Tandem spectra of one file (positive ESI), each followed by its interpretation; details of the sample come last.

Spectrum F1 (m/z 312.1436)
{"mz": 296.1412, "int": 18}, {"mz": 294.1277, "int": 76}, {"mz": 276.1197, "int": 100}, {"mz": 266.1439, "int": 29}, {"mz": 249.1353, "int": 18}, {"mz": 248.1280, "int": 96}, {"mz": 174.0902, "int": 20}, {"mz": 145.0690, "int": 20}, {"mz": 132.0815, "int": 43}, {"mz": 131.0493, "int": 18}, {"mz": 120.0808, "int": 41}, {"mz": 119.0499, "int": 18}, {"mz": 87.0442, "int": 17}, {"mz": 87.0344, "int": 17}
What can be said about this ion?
Tentative composition C15H22NO6+. Much of the strong signal is not assigned to this ion. Eluted at 1.1 min.

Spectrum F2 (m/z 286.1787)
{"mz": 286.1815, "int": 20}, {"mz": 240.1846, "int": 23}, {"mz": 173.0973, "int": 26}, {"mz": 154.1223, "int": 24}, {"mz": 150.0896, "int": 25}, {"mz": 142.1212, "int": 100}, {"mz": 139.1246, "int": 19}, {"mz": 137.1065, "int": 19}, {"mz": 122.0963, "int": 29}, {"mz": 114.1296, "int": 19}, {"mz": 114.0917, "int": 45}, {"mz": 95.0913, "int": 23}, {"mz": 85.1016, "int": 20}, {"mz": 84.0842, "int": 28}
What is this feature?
Low-mass fragments fit 122.0963 C8H12N+, 114.0917 C6H12NO+, 85.1016 C6H13+. Eluted at 1.2 min.

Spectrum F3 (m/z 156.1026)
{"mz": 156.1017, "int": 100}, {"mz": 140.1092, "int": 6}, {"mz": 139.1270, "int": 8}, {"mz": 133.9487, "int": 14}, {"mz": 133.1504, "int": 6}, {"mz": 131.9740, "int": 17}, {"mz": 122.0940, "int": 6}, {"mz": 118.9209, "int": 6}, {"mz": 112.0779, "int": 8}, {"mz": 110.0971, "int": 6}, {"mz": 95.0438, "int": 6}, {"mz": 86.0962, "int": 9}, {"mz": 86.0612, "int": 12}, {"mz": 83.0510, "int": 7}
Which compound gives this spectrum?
Tentative composition C8H14NO2+. This scan alone may not settle the call. Eluted at 1.2 min.

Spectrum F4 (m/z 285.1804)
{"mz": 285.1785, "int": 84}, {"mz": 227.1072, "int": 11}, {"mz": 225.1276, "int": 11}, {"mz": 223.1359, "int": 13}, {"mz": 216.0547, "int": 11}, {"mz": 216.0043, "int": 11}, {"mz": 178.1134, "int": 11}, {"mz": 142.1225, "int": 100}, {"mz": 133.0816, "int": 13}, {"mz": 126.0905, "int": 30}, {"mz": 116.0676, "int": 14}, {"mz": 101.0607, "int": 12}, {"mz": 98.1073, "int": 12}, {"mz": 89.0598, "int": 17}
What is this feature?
Low-mass fragments fit 89.0598 C4H9O2+. Commonly read as 89.0598 (polyethylene glycol unit), though other structures fit. Eluted at 1.2 min.

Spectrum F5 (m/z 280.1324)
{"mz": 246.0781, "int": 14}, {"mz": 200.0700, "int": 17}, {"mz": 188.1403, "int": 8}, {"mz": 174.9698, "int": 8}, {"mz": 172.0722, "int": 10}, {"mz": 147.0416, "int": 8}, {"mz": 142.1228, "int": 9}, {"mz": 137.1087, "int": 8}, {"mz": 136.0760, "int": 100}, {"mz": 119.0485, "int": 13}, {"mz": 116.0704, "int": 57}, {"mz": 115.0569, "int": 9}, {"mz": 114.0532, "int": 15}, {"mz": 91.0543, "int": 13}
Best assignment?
Low-mass fragments fit 142.1228 C8H16NO+, 136.0760 C8H10NO+, 116.0704 C5H10NO2+, 91.0543 C7H7+. Commonly read as 136.0760 (tyrosine immonium), though other structures fit. Formula candidates: C18H18NO2+, score 0.24. Eluted at 1.3 min.

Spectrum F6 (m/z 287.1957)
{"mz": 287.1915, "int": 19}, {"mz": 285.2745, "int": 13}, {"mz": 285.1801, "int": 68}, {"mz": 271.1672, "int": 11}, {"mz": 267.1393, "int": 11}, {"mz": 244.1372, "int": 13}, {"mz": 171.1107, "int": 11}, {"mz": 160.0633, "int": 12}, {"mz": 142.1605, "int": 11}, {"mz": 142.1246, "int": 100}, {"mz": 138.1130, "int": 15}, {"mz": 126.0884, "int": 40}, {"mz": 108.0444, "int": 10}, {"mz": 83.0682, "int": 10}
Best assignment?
Not annotated. Eluted at 1.3 min.

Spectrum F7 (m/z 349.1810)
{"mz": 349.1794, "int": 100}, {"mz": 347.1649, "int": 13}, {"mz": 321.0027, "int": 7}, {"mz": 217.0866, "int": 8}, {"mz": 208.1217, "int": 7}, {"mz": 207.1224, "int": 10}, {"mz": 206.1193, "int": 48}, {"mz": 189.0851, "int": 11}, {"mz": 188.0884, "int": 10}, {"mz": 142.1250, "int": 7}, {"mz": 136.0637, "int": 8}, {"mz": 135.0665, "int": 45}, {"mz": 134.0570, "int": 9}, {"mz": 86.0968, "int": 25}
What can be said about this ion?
Low-mass fragments fit 135.0665 C6H7N4+, 86.0968 C5H12N+. Commonly read as 86.0968 (leucine or isoleucine immonium), though other structures fit. Eluted at 1.4 min.

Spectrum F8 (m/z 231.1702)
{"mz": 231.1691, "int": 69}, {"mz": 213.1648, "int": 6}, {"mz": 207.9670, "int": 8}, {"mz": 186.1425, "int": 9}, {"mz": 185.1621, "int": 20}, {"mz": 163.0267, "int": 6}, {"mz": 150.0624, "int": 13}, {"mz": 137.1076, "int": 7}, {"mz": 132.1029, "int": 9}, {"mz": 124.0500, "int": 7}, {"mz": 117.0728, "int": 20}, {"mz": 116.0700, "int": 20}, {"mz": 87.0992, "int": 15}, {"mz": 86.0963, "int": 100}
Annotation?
C11H23N2O3+; most likely C11H22N2O3 as [M+H]+. No structure assigned. Class: Carboxylic acids and derivatives. Confidence 0.84. Eluted at 1.6 min.
Peaks:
- 86.0963 C5H12N+
- 116.0700 C5H10NO2+
- 132.1029 C6H14NO2+
- 137.1076 C8H13N2+
- 231.1691 precursor
Chance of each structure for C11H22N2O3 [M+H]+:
- Leucylvaline, CC(C)CC(N)C(=O)NC(C(=O)O)C(C)C (12%)
- other (88%)

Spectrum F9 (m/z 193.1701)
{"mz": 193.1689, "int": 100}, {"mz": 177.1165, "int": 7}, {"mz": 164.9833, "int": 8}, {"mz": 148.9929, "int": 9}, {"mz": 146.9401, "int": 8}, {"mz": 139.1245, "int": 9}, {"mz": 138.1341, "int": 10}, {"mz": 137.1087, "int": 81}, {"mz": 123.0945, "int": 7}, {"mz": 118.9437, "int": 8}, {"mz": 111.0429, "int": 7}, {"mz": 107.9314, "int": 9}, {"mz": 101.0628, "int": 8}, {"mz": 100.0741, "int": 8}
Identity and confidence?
Tentative composition C12H21N2+. Eluted at 1.6 min.

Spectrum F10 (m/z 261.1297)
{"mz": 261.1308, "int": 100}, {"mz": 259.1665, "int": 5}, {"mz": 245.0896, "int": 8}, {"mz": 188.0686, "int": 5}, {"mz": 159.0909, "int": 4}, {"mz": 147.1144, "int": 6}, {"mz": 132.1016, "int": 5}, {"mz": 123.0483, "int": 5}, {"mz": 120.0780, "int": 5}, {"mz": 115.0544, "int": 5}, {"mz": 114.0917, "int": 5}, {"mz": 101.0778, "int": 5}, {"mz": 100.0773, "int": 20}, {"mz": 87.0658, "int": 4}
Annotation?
Low-mass fragments fit 115.0544 C9H7+. Eluted at 1.7 min.

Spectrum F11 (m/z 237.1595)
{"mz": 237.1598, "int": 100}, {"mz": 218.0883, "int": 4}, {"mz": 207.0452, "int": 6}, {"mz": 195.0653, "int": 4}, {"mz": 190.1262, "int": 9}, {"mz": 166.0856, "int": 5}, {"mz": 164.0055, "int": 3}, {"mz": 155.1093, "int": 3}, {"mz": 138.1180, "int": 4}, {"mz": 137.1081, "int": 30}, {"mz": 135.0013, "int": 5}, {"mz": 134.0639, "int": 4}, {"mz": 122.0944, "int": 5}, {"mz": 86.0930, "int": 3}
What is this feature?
Tentative composition C13H21N2O2+. Eluted at 1.8 min.

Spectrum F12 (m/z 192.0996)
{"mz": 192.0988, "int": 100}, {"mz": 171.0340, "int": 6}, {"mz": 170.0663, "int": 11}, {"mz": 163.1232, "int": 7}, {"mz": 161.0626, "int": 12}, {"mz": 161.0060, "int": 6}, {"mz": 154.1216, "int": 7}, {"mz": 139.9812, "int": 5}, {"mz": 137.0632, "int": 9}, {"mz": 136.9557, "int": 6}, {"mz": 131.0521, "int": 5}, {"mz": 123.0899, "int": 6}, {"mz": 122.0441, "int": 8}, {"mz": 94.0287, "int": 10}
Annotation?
Unassigned. Eluted at 1.8 min.

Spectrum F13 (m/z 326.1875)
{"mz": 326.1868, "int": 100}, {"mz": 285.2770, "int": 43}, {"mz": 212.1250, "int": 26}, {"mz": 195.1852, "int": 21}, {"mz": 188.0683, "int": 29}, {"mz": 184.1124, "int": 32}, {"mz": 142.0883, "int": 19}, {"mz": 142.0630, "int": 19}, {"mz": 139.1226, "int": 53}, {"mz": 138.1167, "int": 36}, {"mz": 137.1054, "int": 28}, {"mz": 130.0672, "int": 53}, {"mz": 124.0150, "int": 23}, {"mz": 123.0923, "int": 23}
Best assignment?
Low-mass fragments fit 139.1226 C8H15N2+, 123.0923 C7H11N2+. Eluted at 1.8 min.

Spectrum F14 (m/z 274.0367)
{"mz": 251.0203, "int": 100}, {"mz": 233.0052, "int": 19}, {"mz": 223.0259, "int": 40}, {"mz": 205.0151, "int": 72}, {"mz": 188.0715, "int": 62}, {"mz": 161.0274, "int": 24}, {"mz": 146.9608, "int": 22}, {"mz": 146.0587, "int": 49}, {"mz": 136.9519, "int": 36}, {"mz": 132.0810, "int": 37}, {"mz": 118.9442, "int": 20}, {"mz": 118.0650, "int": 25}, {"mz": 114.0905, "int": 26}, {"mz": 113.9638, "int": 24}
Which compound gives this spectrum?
Low-mass fragments fit 132.0810 C9H10N+, 118.0650 C8H8N+. Eluted at 1.9 min.

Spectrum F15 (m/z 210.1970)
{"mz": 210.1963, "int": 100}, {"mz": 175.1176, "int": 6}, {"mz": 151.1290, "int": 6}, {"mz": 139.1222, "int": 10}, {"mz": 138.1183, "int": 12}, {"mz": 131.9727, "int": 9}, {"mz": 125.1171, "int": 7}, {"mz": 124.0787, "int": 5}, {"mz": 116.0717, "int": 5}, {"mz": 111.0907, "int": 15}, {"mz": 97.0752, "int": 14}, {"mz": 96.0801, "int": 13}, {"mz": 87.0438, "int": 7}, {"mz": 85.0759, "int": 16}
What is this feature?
Tentative composition C12H24N3+. This scan alone may not settle the call. Eluted at 1.9 min.

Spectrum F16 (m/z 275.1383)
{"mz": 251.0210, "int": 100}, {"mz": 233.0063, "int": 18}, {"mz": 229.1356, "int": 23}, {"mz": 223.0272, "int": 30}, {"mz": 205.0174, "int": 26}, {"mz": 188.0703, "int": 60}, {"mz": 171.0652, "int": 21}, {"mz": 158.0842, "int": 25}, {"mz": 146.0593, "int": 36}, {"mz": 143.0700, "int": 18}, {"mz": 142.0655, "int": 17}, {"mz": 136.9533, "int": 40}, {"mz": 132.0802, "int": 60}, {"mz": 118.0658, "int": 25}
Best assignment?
Ion formula C15H19N2O3+; adduct and structure open. This scan alone may not settle the call. Much of the strong signal is not assigned to this ion. Eluted at 1.9 min.

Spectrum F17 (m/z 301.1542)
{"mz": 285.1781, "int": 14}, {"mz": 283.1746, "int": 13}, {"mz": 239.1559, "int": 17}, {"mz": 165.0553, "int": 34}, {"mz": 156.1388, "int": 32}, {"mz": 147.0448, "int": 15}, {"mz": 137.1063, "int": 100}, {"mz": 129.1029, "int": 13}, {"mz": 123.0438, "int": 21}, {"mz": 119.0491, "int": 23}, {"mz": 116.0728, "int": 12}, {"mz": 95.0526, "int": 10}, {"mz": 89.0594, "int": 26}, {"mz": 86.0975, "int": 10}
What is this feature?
Tentative composition C17H21N2O3+. This scan alone may not settle the call. Eluted at 1.9 min.

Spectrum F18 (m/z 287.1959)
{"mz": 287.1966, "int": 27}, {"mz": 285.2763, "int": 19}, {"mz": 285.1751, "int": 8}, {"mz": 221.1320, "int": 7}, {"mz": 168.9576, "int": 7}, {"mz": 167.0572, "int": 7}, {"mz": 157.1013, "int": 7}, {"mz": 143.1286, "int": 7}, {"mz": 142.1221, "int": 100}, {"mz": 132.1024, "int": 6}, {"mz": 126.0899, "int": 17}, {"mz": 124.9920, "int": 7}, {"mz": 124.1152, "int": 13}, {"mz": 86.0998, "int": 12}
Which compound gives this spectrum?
C14H27N2O4+; most likely C14H26N2O4 as [M+H]+. No structure assigned. Class: Carboxylic acids and derivatives. Confidence 0.74. Eluted at 1.9 min.
Peaks:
- 132.1024 C6H14NO2+
- 142.1221 C8H16NO+
- 157.1013 C12H13+
- 287.1966 precursor

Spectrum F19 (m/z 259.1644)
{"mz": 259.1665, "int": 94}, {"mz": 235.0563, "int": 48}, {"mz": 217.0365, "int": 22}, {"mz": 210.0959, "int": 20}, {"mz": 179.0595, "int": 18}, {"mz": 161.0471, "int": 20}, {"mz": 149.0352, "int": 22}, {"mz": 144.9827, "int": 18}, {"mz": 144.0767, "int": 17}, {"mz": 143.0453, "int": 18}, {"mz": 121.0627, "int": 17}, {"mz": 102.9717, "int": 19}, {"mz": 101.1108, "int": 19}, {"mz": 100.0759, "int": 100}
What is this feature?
Ion formula C12H23N2O4+; adduct and structure open. This scan alone may not settle the call. Eluted at 2.0 min.

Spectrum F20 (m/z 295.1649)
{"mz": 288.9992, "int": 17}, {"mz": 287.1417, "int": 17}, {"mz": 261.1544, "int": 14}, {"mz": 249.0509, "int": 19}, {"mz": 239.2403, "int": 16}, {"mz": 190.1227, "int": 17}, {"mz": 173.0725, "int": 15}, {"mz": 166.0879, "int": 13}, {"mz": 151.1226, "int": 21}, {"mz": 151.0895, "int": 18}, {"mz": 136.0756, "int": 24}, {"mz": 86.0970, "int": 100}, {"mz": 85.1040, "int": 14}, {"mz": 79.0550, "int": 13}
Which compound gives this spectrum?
Tentative composition C15H23N2O4+. Confidence 0.59. Eluted at 2.0 min.
Peaks:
- 79.0550 C6H7+
- 86.0970 C5H12N+
- 136.0756 C8H10NO+
- 151.1226 C9H15N2+
- 190.1227 C12H16NO+
Chance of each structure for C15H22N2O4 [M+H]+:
- H-Leu-Tyr-OH, CC(C)CC(N)C(=O)NC(Cc1ccc(O)cc1)C(=O)O (20%)
- other (80%)

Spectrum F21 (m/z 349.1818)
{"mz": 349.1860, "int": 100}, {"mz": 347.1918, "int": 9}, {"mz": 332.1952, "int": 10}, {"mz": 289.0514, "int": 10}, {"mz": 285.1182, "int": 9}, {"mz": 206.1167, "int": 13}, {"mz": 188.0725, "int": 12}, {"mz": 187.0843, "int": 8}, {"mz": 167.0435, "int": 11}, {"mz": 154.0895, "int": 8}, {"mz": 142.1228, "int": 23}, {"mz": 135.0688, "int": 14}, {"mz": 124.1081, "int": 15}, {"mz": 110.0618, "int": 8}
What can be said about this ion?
Low-mass fragments fit 142.1228 C8H16NO+. Eluted at 2.0 min.

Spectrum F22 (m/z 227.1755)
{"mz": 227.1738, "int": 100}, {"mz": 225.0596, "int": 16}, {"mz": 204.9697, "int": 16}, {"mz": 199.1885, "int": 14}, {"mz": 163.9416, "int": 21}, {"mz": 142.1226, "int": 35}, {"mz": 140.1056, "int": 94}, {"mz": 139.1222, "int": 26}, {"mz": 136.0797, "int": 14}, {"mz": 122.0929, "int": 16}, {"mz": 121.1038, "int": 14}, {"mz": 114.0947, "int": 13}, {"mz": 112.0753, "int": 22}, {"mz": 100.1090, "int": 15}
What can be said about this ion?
Low-mass fragments fit 142.1226 C8H16NO+. Eluted at 2.0 min.

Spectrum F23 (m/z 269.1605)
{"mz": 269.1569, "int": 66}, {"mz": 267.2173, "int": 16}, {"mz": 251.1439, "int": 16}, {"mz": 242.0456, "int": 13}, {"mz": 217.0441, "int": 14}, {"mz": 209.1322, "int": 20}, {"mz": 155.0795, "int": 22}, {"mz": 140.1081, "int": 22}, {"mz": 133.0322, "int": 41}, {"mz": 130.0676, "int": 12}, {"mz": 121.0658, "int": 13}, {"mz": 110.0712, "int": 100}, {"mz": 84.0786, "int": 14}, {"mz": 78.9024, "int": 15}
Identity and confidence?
Low-mass fragments fit 110.0712 C5H8N3+. Commonly read as 110.0712 (histidine immonium), though other structures fit. Eluted at 2.1 min.

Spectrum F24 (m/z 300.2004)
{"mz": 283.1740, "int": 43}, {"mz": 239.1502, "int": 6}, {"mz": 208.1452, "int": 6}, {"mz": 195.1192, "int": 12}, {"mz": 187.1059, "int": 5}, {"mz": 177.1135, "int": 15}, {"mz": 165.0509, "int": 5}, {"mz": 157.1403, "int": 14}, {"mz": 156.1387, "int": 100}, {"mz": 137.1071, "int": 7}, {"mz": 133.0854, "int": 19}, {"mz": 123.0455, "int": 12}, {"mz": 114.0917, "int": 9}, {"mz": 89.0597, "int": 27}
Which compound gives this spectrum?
Tentative composition C12H30NO7+. This scan alone may not settle the call. Confidence 0.81. Eluted at 2.2 min.
Peaks:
- 89.0597 C4H9O2+
- 133.0854 C6H13O3+
- 156.1387 C9H18NO+
- 239.1502 C10H23O6+
- 283.1740 C12H27O7+

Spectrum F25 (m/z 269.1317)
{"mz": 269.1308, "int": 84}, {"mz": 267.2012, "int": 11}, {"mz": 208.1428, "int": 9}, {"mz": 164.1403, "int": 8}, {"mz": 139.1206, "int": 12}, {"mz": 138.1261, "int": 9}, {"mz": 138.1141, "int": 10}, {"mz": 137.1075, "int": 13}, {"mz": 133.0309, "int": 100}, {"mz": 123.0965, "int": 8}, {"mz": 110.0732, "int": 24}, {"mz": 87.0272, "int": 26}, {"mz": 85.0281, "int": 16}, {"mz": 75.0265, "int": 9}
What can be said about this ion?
Low-mass fragments fit 137.1075 C8H13N2+, 85.0281 C4H5O2+. Eluted at 2.2 min.

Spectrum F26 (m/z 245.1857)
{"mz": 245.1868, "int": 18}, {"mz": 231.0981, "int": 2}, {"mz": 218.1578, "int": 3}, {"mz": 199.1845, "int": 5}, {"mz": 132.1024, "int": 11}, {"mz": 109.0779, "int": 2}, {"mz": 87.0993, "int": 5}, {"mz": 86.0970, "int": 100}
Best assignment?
[M+H]+ of C12H24N2O3; a weak lead is Leucylleucine, CC(C)CC(N)C(=O)NC(CC(C)C)C(=O)O or something close to it. Class: Carboxylic acids and derivatives. This scan alone may not settle the call. Confidence 0.63. Eluted at 2.3 min.
Peaks:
- 86.0970 C5H12N+
- 132.1024 C6H14NO2+
- 245.1868 precursor
Chance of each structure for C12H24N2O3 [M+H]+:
- Leucylleucine, CC(C)CC(N)C(=O)NC(CC(C)C)C(=O)O (48%)
- H-Leu-Ile-OH, CCC(C)C(NC(=O)C(N)CC(C)C)C(=O)O (6%)
- H-Ile-Leu-OH, CCC(C)C(N)C(=O)NC(CC(C)C)C(=O)O (4%)
- other (42%)

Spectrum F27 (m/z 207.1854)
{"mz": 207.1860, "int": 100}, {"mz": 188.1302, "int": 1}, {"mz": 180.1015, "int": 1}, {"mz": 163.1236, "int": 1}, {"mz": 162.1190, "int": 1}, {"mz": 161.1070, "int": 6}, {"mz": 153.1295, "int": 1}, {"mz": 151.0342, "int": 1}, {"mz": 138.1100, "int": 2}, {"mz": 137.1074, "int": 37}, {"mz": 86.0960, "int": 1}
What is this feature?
Low-mass fragments fit 137.1074 C8H13N2+. Formula candidates: C13H23N2+, score 0.51. If right, neutral C13H22N2, [M+H]+. Eluted at 2.4 min.

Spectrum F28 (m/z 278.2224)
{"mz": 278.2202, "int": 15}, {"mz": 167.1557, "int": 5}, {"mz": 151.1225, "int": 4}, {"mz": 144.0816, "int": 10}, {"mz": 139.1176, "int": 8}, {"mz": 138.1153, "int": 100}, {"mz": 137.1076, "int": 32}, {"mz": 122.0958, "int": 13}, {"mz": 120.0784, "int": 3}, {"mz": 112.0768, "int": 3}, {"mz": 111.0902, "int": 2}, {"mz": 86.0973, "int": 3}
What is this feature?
Formula candidates: C16H28N3O+, score 0.50. If right, neutral C16H27N3O, [M+H]+. If C16H28N3O+: peaks explained: 151.1225 C9H15N2+, 144.0816 C10H10N+, 137.1076 C8H13N2+, 122.0958 C8H12N+. Eluted at 2.7 min.

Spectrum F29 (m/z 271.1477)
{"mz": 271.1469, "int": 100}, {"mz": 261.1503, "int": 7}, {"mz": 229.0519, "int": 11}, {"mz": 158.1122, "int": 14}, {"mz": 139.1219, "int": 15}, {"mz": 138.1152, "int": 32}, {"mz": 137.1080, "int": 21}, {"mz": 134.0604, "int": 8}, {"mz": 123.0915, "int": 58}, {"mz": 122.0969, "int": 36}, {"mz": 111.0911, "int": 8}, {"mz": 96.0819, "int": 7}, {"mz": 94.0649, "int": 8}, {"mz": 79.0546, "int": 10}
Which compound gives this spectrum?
Low-mass fragments fit 137.1080 C8H13N2+, 123.0915 C7H11N2+, 122.0969 C8H12N+, 111.0911 C6H11N2+, 94.0649 C6H8N+, 79.0546 C6H7+. Formula candidates: C13H23N2O2S+, score 0.49. Eluted at 2.7 min.

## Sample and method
Sample origin: Homo sapiens
Instrument: maXis
Method: maXis QTOF LC-MS
Dataset: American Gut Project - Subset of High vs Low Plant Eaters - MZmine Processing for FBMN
